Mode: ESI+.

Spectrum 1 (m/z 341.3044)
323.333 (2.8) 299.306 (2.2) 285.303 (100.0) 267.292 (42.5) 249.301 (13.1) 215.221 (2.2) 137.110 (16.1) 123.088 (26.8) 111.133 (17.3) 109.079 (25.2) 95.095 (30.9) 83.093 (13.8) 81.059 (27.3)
Best ion formula, uncertain: C21H41O3+. This scan alone may not settle the call. Much of the strong signal is not assigned to this ion. RT = 710 s

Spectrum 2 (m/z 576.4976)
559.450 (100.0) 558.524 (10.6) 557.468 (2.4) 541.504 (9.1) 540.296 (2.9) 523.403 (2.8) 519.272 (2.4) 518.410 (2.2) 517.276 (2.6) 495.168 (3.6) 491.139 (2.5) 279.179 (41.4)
Best ion formula, uncertain: C36H66NO4+. This scan alone may not settle the call. Much of the strong signal is not assigned to this ion. RT = 716 s

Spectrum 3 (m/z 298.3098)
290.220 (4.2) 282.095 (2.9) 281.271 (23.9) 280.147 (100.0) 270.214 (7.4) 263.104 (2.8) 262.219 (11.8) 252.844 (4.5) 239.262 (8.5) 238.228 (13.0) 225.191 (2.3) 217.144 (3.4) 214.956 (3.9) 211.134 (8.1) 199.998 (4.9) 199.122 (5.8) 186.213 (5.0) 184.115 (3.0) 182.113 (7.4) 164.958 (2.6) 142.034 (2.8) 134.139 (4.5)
Best ion formula, uncertain: C19H40NO+. Much of the strong signal is not assigned to this ion. RT = 717 s

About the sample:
Species: Homo sapiens
Mass spectrometer: LTQ Velos ETD
Method: LC-MS/MS lipidomics positive mode
Material: blood plasma
Clinical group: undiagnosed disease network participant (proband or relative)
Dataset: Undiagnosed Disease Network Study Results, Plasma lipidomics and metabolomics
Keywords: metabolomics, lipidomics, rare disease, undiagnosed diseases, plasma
